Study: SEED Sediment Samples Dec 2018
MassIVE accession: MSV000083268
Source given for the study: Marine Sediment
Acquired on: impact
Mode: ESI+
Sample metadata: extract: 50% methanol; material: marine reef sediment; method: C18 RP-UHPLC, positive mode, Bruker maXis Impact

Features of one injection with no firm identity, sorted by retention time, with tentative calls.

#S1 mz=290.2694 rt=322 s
88.0755:172[C4H10NO+] 89.0802:38 106.0852:42[C4H12NO2+] 118.0856:60[C5H12NO2+] 148.0408:44 178.0173:32 185.9856:37 226.0981:28 235.1052:32 242.2483:999[C15H32NO+ (loss of CH4O2)] 243.2516:146 272.2594:69 288.2897:93 290.2679:333[precursor]
Result: Ion formula C16H36NO3+; adduct and structure open. This scan alone may not settle the call. Confidence 0.92.
Candidates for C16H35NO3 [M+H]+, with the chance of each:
0.30 N,N-bis(2-hydroxyethyl)dodecan-1-amine oxide, CCCCCCCCCCCC[N+]([O-])(CCO)CCO
0.70 something else

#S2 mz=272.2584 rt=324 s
86.0611:129 88.0751:69[C4H10NO+] 91.0569:39 100.0762:243[C5H10NO+] 105.0327:46 137.1339:41 222.0861:66 231.0920:86 235.1050:49 240.0954:123 254.2479:999[C16H32NO+ (loss of H2O)] 255.2518:255 256.2600:65 272.2581:285[precursor]
Result: Tentative composition C16H34NO2+. This scan alone may not settle the call. Confidence 0.88.

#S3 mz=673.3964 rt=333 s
137.1320:289[C10H17+] 148.0378:103[C6H4N4O+•] 149.0235:191[C8H5O3+] 154.1588:160[C10H20N+] 284.1661:231 285.1696:97 301.1910:110[C18H25N2O2+] 355.2006:124[C21H27N2O3+] 372.2303:103 448.2237:190 449.2130:244 602.3620:312[C39H46N4O2+•] 603.3680:123 673.3975:999[precursor]
Result: Tentative composition C39H53N4O6+. Confidence 0.64.

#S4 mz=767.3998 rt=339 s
137.1322:316[C10H17+] 154.1598:154[C10H20N+] 284.1648:236[C18H22NO2+] 301.1925:155 302.1758:189[C18H24NO3+] 448.2242:492 449.2162:283 450.2142:119[C26H30N2O5+•] 466.2325:142[C26H32N3O5+] 478.2339:130[C27H32N3O5+] 584.3512:205[C41H46NO2+] 602.3592:853[C36H48N3O5+] 603.3645:409 767.4000:999[precursor]
Result: C44H55N4O8+; most likely C44H54N4O8 as [M+H]+. No structure assigned. Confidence 0.80.

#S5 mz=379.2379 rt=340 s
81.0713:36 95.0853:61[C7H11+] 105.0337:999[C7H5O+] 106.0370:72 122.0602:246[C7H8NO+] 134.0602:68[C8H8NO+] 137.1327:267[C10H17+] 138.1367:31 154.1587:204[C10H20N+] 155.1609:23 257.2023:29 258.1851:178[C17H24NO+] 259.1871:28 379.2377:100[precursor]
Result: Tentatively N-[(5-benzamido-1,3,3-trimethylcyclohexyl)methyl]benzamide, CC1(C)CC(NC(=O)c2ccccc2)CC(C)(CNC(=O)c2ccccc2)C1 (C24H30N2O2, [M+H]+). Confidence 0.65.
Candidates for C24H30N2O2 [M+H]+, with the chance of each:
0.65 N-[(5-benzamido-1,3,3-trimethylcyclohexyl)methyl]benzamide, CC1(C)CC(NC(=O)c2ccccc2)CC(C)(CNC(=O)c2ccccc2)C1
0.04 N-[4-(2-benzamidopropan-2-yl)-1-methylcyclohexyl]benzamide, CC1(NC(=O)c2ccccc2)CCC(C(C)(C)NC(=O)c2ccccc2)CC1
0.31 something else

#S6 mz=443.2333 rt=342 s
399.1709:109[C25H23N2O3+ (loss of C3H8)] 400.1750:30 401.1792:5 413.1877:15 443.2331:999[precursor]
Result: Ion formula C28H31N2O3+; adduct and structure open. This scan alone may not settle the call. Confidence 0.98.

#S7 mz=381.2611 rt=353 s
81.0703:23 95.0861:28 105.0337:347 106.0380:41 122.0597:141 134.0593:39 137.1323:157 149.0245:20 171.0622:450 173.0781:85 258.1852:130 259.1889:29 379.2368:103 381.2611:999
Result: Low-mass fragments fit 137.1323 C10H17+, 122.0597 C7H8NO+, 81.0703 C6H9+.

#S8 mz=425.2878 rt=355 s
171.0631:97[C6H12NaO4+] 173.0791:31[C6H14NaO4+] 215.0891:571[C8H16NaO5+] 216.0930:85 217.1030:73 218.1111:14 365.2669:25[C20H38NaO4+ (loss of C2H4O2)] 423.2688:29 425.2880:999[precursor]
Result: C22H42NaO6+; most likely C22H42O6 as [M+Na]+. No structure assigned. Confidence 0.76.

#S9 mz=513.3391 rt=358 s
173.0774:48[C6H14NaO4+] 215.0875:122 217.1013:58 259.1165:266[C12H19O6+] 260.1182:51 303.1410:201[C12H24NaO7+] 311.1242:47 365.2697:41 511.3300:125 513.3396:999[precursor]
Result: Tentative composition C26H50NaO8+. Confidence 0.69.

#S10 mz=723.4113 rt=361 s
137.1328:318[C10H17+] 154.1594:277[C10H20N+] 258.1863:193 284.1657:140 301.1931:128 302.1754:142[C18H24NO3+] 405.2202:142[C30H29O+] 422.2448:91 448.2228:274[C26H30N3O4+] 449.2104:132[C31H29O3+] 466.2367:138[C31H32NO3+] 602.3593:260[C36H48N3O5+] 603.3605:92 723.4119:999[precursor]
Result: C43H55N4O6+; most likely C43H54N4O6 as [M+H]+. No structure assigned. Confidence 0.80.

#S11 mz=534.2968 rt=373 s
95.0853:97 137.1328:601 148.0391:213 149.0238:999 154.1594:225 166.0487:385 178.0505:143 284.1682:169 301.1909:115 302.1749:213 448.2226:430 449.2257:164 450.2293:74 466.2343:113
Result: Mass differences fit C5H8 to 466.2343. Low-mass fragments fit 154.1594 C10H20N+, 137.1328 C10H17+, 95.0853 C7H11+.

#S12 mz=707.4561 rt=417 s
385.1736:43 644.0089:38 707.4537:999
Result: Tentative composition C34H68NaO13+. This scan alone may not settle the call.

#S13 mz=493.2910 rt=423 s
105.0357:79 120.9663:168 128.9538:47 153.0872:92 171.0995:433[C7H16NaO3+] 233.0464:52 251.0658:999[C7H17NaO6P+] 252.0641:103 265.0794:85 363.1891:250[C15H33NaO6P+] 364.2038:43 381.1633:159[C14H31NaO8P+] 493.2895:332[precursor]
Result: C22H47NaO8P+; most likely C22H47O8P as [M+Na]+. No structure assigned. Confidence 0.82.

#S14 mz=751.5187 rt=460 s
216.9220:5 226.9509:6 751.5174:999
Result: Tentative composition C37H76NaO13+. Another ion of the same compound would help confirm this.

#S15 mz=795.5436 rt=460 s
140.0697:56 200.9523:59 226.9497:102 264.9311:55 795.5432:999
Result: Tentative composition C39H80NaO14+. Another ion of the same compound would help confirm this.

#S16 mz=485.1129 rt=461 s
158.9636:38[C2HFN2NaO2S+] 265.0850:32 485.1113:999[precursor]
Result: Tentative composition C23H21F3N2NaO3S+. Another ion of the same compound would help confirm this. Confidence 0.86.

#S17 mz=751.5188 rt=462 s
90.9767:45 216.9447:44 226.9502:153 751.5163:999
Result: Ion formula C37H76NaO13+; adduct and structure open. Another ion of the same compound would help confirm this.

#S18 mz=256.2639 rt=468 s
74.0590:74[C3H8NO+] 83.0847:49[C6H11+] 88.0754:72[C4H10NO+] 100.0760:54[C5H10NO+] 102.0928:112 116.1060:78[C6H14NO+] 130.1193:43 256.2641:999[precursor]
Result: Ion formula C16H34NO+; adduct and structure open. This scan alone may not settle the call. Confidence 0.98.

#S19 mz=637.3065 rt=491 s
147.1177:66 226.9536:28 239.0476:47 337.0235:275[C11H15O8P2+] 338.0264:51 393.0880:326 394.0887:61 469.1184:90[C21H27O8P2+] 525.1808:455[C25H35O8P2+] 526.1850:85 581.2429:999[C29H43O8P2+ (loss of C4H8)] 582.2468:368 583.2495:63 637.3049:289[precursor]
Result: Tentative composition C33H51O8P2+. Confidence 0.58.
Candidates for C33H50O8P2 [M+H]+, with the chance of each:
0.47 CC(C)(C)c1ccc(OP2(=O)OCC3(CO2)COP(=O)(Oc2ccc(C(C)(C)C)cc2C(C)(C)C)OC3)c(C(C)(C)C)c1
0.53 something else

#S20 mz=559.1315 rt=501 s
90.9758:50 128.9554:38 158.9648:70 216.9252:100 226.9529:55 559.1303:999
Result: Reads as siloxane background ion. This scan alone may not settle the call. Confidence 0.93.

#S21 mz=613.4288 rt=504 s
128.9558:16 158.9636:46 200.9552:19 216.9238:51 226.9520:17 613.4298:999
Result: Tentative composition C32H62NaO9+. Another ion of the same compound would help confirm this.

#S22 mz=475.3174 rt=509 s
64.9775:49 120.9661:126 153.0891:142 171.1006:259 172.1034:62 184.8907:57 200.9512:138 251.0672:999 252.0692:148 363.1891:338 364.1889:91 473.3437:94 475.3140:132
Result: C23H49NaO6P+; most likely C23H49O6P as [M+Na]+. No structure assigned.

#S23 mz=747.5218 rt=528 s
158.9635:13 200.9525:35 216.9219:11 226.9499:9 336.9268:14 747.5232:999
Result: Tentative composition C38H76NaO12+. This scan alone may not settle the call.

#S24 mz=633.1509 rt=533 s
158.9641:26 200.9512:10 223.0626:23[C11H12ClN2O+] 226.9510:48 285.0077:7 294.8668:17 329.2424:35 355.0681:15[C18H21Cl2OS+] 356.0714:18 357.0690:15 631.4458:10 633.1495:999[precursor]
Result: Tentative composition C33H31Cl2N4O3S+. This scan alone may not settle the call. Confidence 0.62.
Candidates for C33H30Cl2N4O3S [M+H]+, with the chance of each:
0.07 Cc1cc(C)c(C2C(C#N)=C(N)N(c3ccc(Cl)c([N+](=O)[O-])c3)C3=C2C(=O)CC(C)(C)C3)cc1CSc1ccc(Cl)cc1
0.04 Cc1cc(CSc2ccc(Cl)cc2)c(C)c(C2C(C#N)=C(N)N(c3cc([N+](=O)[O-])ccc3Cl)C3=C2C(=O)CC(C)(C)C3)c1
0.03 Cc1cc(C)c(C2C(C#N)=C(N)N(c3cc([N+](=O)[O-])ccc3Cl)C3=C2C(=O)CC(C)(C)C3)cc1CSc1ccc(Cl)cc1
0.03 Cc1cc(C)c(C2C(C#N)=C(N)N(c3ccc(Cl)cc3[N+](=O)[O-])C3=C2C(=O)CC(C)(C)C3)cc1CSc1ccc(Cl)cc1
0.83 something else

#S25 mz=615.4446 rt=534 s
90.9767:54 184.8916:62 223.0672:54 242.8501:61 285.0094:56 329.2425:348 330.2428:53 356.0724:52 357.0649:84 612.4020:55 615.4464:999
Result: Reads as siloxane background ion. This scan alone may not settle the call. Confidence 0.93.

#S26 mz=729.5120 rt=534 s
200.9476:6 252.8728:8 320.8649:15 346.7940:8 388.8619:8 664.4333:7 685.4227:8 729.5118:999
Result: Tentative composition C38H74NaO11+. Another ion of the same compound would help confirm this.

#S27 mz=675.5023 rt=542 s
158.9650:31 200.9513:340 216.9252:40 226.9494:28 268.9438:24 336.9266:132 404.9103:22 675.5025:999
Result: Reads as inorganic or metal-containing ion. Confidence 0.80.

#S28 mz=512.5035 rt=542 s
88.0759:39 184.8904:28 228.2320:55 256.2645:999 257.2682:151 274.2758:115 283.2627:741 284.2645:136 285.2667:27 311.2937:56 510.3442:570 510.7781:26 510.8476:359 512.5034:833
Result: Ion formula C32H66NO3+; adduct and structure open. This scan alone may not settle the call.

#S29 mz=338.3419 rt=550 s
83.0862:999[C6H11+] 93.0701:468[C7H9+] 95.0860:571[C7H11+] 97.1015:748[C7H13+] 100.0759:427[C5H10NO+] 107.0844:500[C8H11+] 111.0803:431[C7H11O+] 114.0911:526[C6H12NO+] 121.1004:638[C9H13+] 135.1164:664[C10H15+] 139.1113:450[C9H15O+] 149.1330:534[C11H17+] 163.1490:393 338.3414:488[precursor]
Result: C22H44NO+; most likely C22H43NO as [M+H]+. No structure assigned. Confidence 0.96.
